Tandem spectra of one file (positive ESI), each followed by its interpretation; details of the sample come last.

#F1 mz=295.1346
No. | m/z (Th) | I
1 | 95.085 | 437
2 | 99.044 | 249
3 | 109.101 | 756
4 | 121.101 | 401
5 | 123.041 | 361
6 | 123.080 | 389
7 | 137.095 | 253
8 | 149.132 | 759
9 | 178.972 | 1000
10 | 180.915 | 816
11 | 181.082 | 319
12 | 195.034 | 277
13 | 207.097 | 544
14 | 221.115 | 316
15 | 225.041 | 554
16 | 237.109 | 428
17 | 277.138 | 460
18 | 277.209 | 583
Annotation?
Fragments with one fitting formula: 149.132 C11H17+, 137.095 C9H13O+, 123.080 C8H11O+, 121.101 C9H13+, 109.101 C8H13+, 99.044 C5H7O2+, 95.085 C7H11+. RT = 88.8 min

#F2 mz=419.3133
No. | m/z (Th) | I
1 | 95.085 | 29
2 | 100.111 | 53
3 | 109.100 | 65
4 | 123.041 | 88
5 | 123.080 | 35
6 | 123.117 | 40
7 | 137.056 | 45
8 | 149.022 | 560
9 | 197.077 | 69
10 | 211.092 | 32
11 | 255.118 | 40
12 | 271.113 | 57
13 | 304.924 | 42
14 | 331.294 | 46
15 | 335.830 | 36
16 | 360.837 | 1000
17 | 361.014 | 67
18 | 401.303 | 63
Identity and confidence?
Ion formula probably C26H43O4+. RT = 89.1 min

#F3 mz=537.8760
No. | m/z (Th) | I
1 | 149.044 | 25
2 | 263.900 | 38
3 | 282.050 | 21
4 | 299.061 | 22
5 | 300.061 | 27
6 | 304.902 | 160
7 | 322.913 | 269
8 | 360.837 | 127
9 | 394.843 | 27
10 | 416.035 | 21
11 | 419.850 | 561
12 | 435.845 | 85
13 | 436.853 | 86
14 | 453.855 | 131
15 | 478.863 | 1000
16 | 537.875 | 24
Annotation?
Reads as inorganic or metal-containing ion. (p = 0.80). RT = 89.1 min

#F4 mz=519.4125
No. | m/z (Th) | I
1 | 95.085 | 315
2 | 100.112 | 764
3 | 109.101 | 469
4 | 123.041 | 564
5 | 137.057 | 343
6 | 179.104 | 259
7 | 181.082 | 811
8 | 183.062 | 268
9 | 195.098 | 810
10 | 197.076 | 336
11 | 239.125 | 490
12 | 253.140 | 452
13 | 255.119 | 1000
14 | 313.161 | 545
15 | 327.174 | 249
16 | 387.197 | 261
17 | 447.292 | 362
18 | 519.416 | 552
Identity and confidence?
Fragments with one fitting formula: 109.101 C8H13+, 100.112 C6H14N+, 95.085 C7H11+. RT = 89.1 min

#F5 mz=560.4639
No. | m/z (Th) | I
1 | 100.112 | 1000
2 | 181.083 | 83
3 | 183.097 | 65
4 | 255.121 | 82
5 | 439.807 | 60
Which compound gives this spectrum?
Ion formula probably C35H62NO4+. (p = 0.84). RT = 89.3 min.
Peaks:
  100.112 C6H14N+

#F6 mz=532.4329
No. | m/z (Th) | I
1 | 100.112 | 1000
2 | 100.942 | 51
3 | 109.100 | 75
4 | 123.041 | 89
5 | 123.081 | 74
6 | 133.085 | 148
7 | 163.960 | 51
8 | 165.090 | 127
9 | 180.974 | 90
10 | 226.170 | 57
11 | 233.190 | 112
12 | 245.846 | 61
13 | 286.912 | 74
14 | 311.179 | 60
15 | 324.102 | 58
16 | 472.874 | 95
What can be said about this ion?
Ion formula probably C33H58NO4+. This scan alone may not settle the call. (p = 0.77). RT = 89.4 min.
Peaks:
  233.190 C16H25O+
  165.090 C10H13O2+
  109.100 C8H13+
  100.112 C6H14N+

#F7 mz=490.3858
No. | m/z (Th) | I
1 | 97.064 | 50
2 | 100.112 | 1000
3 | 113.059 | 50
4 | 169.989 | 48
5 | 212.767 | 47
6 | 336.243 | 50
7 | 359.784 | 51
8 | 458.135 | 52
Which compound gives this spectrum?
Ion formula probably C30H52NO4+. This scan alone may not settle the call. (p = 0.74). RT = 89.7 min.
Peaks:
  113.059 C6H9O2+
  100.112 C6H14N+
  97.064 C6H9O+

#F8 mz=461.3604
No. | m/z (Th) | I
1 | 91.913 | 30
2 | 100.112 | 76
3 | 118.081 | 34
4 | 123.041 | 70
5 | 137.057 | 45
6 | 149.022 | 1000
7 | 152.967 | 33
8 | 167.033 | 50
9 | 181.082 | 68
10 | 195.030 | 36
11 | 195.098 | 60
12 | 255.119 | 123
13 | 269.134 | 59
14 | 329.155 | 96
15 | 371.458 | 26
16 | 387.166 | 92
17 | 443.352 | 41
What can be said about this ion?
Ion C29H49O4+, likely [M+H]+ of C29H48O4; structure open. This scan alone may not settle the call. (p = 0.86). RT = 89.7 min.
Peaks:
  167.033 C8H7O4+
  149.022 C8H5O3+
Structure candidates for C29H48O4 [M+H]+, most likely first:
  1-O-decyl 2-O-undecyl benzene-1,2-dicarboxylate, CCCCCCCCCCCOC(=O)c1ccccc1C(=O)OCCCCCCCCCC, p=0.13
  2-henicosoxycarbonylbenzoic acid, CCCCCCCCCCCCCCCCCCCCCOC(=O)c1ccccc1C(=O)O, p=0.08
  something else, p=0.79

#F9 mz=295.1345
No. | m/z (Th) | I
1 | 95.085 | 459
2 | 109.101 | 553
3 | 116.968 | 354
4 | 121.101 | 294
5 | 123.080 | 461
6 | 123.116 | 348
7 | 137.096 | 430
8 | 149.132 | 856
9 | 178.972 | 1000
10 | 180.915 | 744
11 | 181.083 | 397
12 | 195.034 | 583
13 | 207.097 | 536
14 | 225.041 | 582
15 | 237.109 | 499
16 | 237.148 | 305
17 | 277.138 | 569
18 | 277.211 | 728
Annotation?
Fragments with one fitting formula: 149.132 C11H17+, 137.096 C9H13O+, 123.116 C9H15+, 123.080 C8H11O+, 121.101 C9H13+, 109.101 C8H13+, 95.085 C7H11+. RT = 89.9 min

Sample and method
Organism or sample type: Mus musculus
Mass spectrometer: LTQ Orbitrap Velos Pro
Preparation in this study: Lung homogenized in ammonium bicarbonate; MPLEx chloroform/methanol extraction, lipid (organic) phase analysed by LC-MS/MS on LTQ Orbitrap Velos Pro, positive mode.
Time: 1 days
Material: lung
Method: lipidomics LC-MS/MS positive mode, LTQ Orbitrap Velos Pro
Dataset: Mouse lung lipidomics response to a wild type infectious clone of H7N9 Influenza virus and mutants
